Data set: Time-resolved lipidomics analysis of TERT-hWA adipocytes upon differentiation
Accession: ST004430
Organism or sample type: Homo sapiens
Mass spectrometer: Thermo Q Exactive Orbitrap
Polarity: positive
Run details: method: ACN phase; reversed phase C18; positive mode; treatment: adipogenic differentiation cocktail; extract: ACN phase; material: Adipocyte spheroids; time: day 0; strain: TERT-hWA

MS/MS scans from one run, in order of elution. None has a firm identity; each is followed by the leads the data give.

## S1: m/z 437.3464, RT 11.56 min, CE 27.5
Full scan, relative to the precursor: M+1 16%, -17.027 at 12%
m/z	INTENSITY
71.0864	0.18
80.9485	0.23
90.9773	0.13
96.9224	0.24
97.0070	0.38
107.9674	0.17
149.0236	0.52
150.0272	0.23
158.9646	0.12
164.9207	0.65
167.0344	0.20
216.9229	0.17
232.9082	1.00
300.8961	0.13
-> The ion is C26H46NO4+. What was isolated is the M+1 isotope of that ion.

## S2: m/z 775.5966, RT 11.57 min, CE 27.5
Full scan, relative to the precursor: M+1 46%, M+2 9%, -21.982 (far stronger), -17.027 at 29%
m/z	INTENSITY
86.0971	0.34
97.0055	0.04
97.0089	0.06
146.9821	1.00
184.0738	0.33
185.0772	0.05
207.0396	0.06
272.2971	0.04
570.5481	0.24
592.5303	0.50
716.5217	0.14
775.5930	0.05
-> Best ion formula, uncertain: C42H84N2O8P+. Another ion of the same compound would help confirm this.
Annotated peaks: 775.5930: C42H84N2O8P+ (precursor); 592.5303: C37H70NO4+ (C5H14NO4P lost); 570.5481: C35H72NO4+; 207.0396: C9H7N2O4+; 184.0738: C5H15NO4P+; 97.0055: CH6O3P+; 86.0971: C5H12N+

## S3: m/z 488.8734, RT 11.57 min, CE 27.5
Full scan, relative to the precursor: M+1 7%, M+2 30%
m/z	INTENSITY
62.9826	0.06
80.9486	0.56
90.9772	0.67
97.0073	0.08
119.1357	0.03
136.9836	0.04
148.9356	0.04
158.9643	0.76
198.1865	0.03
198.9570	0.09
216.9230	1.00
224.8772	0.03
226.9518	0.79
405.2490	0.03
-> Reads as inorganic or metal-containing ion.

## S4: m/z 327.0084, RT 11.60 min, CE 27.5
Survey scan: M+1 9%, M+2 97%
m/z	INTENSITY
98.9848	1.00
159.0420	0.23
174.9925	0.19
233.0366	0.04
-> Best ion formula, uncertain: C9H19Cl3O4P+.

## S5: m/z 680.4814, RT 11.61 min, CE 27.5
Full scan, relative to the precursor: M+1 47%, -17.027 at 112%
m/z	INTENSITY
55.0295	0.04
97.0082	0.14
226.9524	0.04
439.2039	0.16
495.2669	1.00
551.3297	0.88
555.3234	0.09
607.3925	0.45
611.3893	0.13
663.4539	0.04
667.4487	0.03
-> Tentatively Tris(2,4-di-tert-butylphenyl)phosphate, CC(C)(C)c1ccc(OP(=O)(Oc2ccc(C(C)(C)C)cc2C(C)(C)C)Oc2ccc(C(C)(C)C)cc2C(C)(C)C)c(C(C)(C)C)c1 (C42H63O4P, [M+NH4]+). Likely class: Organic phosphoric acids and derivatives.
Chance of each structure for C42H63O4P [M+NH4]+: Tris(2,4-di-tert-butylphenyl)phosphate, CC(C)(C)c1ccc(OP(=O)(Oc2ccc(C(C)(C)C)cc2C(C)(C)C)Oc2ccc(C(C)(C)C)cc2C(C)(C)C)c(C(C)(C)C)c1: 63%; not listed: 37%
Annotated peaks: 663.4539: C42H64O4P+ (NH3 lost); 607.3925: C38H56O4P+ (C4H11N lost); 551.3297: C34H48O4P+ (C8H19N lost); 495.2669: C30H40O4P+ (C12H27N lost); 439.2039: C26H32O4P+

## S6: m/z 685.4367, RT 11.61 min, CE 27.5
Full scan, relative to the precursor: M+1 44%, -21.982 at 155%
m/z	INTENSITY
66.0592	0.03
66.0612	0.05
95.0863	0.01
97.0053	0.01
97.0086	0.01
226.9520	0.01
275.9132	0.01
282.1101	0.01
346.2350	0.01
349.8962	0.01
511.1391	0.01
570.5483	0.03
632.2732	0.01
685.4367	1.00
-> The ion is C42H63NaO4P+. Another ion of the same compound would help confirm this.

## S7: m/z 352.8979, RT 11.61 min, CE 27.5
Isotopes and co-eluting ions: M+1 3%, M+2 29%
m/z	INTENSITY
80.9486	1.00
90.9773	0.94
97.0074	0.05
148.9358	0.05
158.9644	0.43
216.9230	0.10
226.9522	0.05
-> Reads as inorganic or metal-containing ion.

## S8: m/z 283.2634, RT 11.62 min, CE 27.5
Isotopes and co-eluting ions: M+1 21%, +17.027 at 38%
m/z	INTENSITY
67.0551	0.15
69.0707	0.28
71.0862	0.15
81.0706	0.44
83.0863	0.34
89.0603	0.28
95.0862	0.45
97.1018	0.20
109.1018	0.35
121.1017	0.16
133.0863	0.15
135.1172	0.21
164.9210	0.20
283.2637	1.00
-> Likely formula C18H34O2 ([M+H]+, ion C18H35O2+).
Annotated peaks: 283.2637: C18H35O2+ (precursor); 135.1172: C10H15+ (C8H20O2 lost); 121.1017: C9H13+ (C9H22O2 lost); 109.1018: C8H13+ (C10H22O2 lost); 97.1018: C7H13+ (C11H22O2 lost); 95.0862: C7H11+ (C11H24O2 lost); 83.0863: C6H11+; 81.0706: C6H9+; 71.0862: C5H11+; 69.0707: C5H9+; 67.0551: C5H7+

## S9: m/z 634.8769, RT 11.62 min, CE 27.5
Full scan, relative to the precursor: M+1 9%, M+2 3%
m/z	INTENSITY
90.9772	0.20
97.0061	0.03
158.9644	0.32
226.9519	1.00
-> Reads as inorganic or metal-containing ion.

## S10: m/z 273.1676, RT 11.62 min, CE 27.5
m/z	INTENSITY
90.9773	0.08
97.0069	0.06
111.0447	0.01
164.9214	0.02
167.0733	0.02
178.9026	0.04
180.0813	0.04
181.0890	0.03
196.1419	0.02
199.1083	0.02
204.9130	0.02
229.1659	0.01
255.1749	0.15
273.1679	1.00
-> The ion is C12H26NaO5+. Another ion of the same compound would help confirm this. The spectrum may be mixed.

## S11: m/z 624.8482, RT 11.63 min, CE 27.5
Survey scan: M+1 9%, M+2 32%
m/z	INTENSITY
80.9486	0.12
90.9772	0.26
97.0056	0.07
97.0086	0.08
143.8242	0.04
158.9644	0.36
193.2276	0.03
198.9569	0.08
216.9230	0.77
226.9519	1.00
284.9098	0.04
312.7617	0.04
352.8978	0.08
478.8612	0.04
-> Reads as inorganic or metal-containing ion.

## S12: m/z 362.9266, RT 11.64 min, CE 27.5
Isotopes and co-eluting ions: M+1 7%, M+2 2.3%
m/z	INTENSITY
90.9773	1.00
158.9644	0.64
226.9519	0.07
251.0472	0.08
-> Probably not a sample metabolite as such: salt cluster ion, C5H5O10Na6+.

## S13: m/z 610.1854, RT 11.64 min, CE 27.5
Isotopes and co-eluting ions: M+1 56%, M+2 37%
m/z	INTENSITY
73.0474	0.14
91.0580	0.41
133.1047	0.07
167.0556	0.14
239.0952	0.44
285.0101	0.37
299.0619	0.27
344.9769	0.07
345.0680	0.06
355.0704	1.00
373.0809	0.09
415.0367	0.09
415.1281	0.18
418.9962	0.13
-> Reads as siloxane background ion.

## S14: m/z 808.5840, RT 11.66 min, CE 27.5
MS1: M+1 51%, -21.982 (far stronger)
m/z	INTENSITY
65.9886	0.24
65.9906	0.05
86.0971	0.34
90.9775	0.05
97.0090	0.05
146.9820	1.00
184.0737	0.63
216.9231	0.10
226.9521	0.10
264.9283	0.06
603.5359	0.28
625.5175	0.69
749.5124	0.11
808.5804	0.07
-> Best ion formula, uncertain: C44H84NNaO8P+. Likely class: Glycerophospholipids.
Annotated peaks: 808.5804: C44H84NNaO8P+ (precursor); 749.5124: C41H75NaO8P+ (C3H9N lost); 603.5359: C39H71O4+; 146.9820: C2H5NaO4P+; 86.0971: C5H12N+

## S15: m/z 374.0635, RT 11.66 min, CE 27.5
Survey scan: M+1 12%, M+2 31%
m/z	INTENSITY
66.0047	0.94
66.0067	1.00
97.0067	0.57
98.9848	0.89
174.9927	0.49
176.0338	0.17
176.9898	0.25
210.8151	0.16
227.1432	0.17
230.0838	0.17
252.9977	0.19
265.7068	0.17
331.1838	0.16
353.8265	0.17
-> Reads as inorganic or metal-containing ion. This scan alone may not settle the call.
